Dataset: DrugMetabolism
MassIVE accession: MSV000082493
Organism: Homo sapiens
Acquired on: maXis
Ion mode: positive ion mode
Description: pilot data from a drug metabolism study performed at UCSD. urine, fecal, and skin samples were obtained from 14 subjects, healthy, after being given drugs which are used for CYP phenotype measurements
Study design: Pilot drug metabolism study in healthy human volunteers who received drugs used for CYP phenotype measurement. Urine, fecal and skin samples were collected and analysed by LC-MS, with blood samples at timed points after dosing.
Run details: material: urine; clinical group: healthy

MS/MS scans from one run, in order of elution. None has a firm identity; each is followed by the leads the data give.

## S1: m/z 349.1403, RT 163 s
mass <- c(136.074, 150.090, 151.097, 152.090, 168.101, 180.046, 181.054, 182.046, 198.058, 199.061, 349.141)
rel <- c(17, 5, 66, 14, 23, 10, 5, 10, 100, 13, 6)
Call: Best ion formula, uncertain: C20H22NaO4+. This ion alone may not settle the call. Some main peaks are unassigned, so the spectrum may be mixed.

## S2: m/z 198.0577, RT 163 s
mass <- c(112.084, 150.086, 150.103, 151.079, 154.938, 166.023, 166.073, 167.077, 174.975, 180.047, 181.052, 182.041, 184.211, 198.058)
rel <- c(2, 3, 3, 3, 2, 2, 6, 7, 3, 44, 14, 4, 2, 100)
ion <- c(NA, NA, NA, NA, NA, NA, NA, NA, NA, "C9H10NOS+ (loss of H2O)", NA, NA, NA, "C9H12NO2S+ (precursor)")
Call: C9H12NO2S+; most likely C9H11NO2S as [M+H]+. No structure assigned. A better scan would help confirm this.

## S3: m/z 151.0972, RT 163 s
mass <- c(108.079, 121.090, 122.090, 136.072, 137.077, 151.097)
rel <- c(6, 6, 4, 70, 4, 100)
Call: Best ion formula, uncertain: C7H11N4+.

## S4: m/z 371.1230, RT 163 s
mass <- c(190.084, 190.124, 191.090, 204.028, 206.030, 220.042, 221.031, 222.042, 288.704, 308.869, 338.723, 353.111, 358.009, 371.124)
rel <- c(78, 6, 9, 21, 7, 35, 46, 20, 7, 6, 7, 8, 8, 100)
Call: Tentative formulas, best first: C12H24N2O9P+, score 0.17.

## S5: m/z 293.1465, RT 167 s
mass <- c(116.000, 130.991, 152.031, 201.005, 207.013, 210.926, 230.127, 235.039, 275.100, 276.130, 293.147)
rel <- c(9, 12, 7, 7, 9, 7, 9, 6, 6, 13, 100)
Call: Best ion formula, uncertain: C13H22N2NaO4+. A better scan would help confirm this.

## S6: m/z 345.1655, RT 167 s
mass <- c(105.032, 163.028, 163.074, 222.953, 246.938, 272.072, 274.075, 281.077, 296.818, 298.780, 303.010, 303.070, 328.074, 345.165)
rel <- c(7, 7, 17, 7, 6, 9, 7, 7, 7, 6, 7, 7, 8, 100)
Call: Best ion formula, uncertain: C20H25O5+. A better scan would help confirm this.

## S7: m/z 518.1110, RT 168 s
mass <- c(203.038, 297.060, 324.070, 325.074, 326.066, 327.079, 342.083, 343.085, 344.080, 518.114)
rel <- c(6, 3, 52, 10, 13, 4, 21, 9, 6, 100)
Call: C24H22ClFN3O7+; most likely C24H21ClFN3O7 as [M+H]+. No structure assigned. Likely class: Benzodiazepines.
Chance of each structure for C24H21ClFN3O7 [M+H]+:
  0.42 1-hydroxymidazolam beta-glucuronide, O=C(O)C1OC(OCc2ncc3n2-c2ccc(Cl)cc2C(c2ccccc2F)=NC3)C(O)C(O)C1O
  0.08 O=C(O)C1OC(OCc2cnc3n2-c2ccc(Cl)cc2C(c2ccccc2F)=NC3)C(O)C(O)C1O
  0.06 4-hydroxymidazolam beta-glucuronide, Cc1ncc2n1-c1ccc(Cl)cc1C(c1ccccc1F)=NC2OC1OC(C(=O)O)C(O)C(O)C1O
  0.05 O=C([O-])C1OC([n+]2cc3n(c2CO)-c2ccc(Cl)cc2C(c2ccccc2F)=NC3)C(O)C(O)C1O (in silico)
  0.39 something else

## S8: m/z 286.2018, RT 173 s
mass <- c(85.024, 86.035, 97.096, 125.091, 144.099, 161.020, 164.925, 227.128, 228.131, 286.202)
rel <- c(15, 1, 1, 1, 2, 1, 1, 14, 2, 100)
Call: Ion formula C15H28NO4+; adduct and structure open.

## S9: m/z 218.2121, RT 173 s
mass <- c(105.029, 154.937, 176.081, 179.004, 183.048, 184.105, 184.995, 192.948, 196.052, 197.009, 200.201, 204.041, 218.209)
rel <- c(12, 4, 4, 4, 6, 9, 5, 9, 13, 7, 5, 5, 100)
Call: Best ion formula, uncertain: C12H28NO2+. A better scan would help confirm this.

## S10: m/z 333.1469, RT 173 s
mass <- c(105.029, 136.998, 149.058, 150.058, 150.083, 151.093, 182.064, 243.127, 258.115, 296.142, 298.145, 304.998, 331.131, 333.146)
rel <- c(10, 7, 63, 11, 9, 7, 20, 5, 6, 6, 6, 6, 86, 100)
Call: Tentative formulas, best first: C14H25N2O5S+, score 0.09.

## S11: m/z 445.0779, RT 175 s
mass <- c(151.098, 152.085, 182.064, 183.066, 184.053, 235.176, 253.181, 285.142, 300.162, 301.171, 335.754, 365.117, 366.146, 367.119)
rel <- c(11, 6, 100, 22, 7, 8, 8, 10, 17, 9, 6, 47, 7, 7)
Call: Mass differences fit SO3 to 365.117.

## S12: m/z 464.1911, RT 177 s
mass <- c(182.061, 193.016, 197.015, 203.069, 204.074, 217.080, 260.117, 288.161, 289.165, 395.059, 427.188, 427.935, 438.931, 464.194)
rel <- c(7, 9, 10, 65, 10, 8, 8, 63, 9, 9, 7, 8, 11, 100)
ion <- c(NA, NA, NA, "C12H11O3+", NA, NA, NA, "C17H22NO3+ (loss of C6H8O6)", NA, NA, NA, NA, NA, "C23H30NO9+ (precursor)")
Call: C23H30NO9+; most likely C23H29NO9 as [M+H]+. No structure assigned. Likely class: Organooxygen compounds. A better scan would help confirm this.
Chance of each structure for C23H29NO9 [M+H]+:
  0.20 COc1cc(C=CC=CC(=O)N2CCCCC2)ccc1OC1OC(C(=O)O)C(O)C(O)C1O (in silico)
  0.80 something else

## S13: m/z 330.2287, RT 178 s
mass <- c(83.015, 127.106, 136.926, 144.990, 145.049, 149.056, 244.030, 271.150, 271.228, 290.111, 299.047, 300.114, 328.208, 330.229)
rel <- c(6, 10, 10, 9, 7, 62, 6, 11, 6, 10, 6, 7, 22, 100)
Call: Ion formula C17H32NO5+; adduct and structure open. A better scan would help confirm this.

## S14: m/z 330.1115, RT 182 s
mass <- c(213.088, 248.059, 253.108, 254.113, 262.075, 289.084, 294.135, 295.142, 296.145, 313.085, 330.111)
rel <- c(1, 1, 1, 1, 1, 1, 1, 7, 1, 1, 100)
ion <- c(NA, "C12H11ClN3O+ (loss of C4H6N2)", "C14H13N4O+ (loss of C2H4ClN)", NA, "C13H13ClN3O+ (loss of C3H4N2)", "C14H14ClN4O+ (loss of C2H3N)", "C16H16N5O+ (loss of HCl)", NA, NA, "C16H14ClN4O+ (loss of NH3)", "C16H17ClN5O+ (precursor)")
Call: Best ion formula, uncertain: C16H17ClN5O+.

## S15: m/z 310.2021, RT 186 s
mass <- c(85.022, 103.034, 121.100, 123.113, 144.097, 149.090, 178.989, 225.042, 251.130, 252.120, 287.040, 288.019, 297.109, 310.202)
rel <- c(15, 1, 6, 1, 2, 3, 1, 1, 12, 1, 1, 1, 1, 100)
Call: Ion formula C17H28NO4+; adduct and structure open.

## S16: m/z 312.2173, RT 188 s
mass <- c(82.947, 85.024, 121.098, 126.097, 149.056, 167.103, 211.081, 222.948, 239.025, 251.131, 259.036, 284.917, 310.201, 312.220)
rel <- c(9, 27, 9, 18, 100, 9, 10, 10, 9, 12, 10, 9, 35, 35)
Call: Best ion formula, uncertain: C17H30NO4+. A better scan would help confirm this. Some main peaks are unassigned, so the spectrum may be mixed.

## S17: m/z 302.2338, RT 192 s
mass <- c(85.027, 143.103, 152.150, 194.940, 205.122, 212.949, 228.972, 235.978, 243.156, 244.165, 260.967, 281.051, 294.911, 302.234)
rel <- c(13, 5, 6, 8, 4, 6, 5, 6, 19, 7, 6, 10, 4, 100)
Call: Best ion formula, uncertain: C16H32NO4+. A better scan would help confirm this.

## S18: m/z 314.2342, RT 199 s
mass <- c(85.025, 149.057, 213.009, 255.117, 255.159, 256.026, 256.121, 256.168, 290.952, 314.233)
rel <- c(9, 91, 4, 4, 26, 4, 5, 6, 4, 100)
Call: Ion formula C17H32NO4+; adduct and structure open.

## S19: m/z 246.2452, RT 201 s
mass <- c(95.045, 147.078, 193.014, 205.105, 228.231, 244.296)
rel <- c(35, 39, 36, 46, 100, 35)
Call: Ion formula C14H32NO2+; adduct and structure open. A better scan would help confirm this.

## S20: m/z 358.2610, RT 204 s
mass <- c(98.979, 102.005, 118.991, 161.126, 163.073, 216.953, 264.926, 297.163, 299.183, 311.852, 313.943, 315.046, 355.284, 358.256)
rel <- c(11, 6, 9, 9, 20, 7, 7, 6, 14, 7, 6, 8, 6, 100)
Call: Best ion formula, uncertain: C19H36NO5+. A better scan would help confirm this.

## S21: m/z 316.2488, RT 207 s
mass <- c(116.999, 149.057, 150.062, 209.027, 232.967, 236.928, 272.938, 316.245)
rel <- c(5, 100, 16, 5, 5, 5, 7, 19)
ion <- c(NA, "C9H9O2+ (loss of C8H25NO2)", NA, NA, NA, NA, NA, "C17H34NO4+ (precursor)")
Call: Ion formula C17H34NO4+; adduct and structure open. A better scan would help confirm this.

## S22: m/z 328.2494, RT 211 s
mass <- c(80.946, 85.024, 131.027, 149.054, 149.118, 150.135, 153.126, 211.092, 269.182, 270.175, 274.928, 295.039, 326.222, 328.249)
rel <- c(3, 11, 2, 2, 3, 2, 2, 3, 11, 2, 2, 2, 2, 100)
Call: Ion formula C18H34NO4+; adduct and structure open. A better scan would help confirm this.

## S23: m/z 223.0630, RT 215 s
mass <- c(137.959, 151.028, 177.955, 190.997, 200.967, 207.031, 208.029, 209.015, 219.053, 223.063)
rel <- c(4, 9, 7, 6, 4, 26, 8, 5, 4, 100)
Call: Reads as siloxane background ion. A better scan would help confirm this.

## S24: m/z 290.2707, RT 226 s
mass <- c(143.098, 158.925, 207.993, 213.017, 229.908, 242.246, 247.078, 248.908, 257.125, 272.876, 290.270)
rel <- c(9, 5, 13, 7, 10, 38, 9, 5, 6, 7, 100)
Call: Best ion formula, uncertain: C16H36NO3+. A better scan would help confirm this.

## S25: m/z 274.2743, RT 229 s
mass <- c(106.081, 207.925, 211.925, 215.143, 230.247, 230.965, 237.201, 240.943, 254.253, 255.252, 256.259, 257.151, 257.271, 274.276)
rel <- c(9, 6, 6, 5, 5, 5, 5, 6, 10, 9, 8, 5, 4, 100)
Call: Best ion formula, uncertain: C16H36NO2+.

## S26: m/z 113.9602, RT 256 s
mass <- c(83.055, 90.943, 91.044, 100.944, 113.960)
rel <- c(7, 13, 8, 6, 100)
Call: Reads as inorganic or metal-containing ion. A better scan would help confirm this.

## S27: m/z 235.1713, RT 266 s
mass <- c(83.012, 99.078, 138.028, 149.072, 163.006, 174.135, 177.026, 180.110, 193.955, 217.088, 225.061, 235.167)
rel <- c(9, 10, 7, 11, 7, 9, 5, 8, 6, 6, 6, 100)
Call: Best ion formula, uncertain: C15H23O2+. A better scan would help confirm this.

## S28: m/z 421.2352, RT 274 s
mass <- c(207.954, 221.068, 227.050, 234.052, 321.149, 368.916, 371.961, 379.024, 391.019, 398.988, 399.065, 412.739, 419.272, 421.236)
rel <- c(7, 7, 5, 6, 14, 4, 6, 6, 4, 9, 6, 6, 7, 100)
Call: Best ion formula, uncertain: C18H39NaO7P+. A better scan would help confirm this.

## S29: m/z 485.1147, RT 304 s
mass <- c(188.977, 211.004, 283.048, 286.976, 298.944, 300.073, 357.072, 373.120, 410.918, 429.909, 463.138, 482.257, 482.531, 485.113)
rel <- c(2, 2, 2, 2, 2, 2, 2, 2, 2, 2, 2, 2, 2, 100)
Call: Ion formula C23H21F3N2NaO3S+; adduct and structure open. This ion alone may not settle the call.
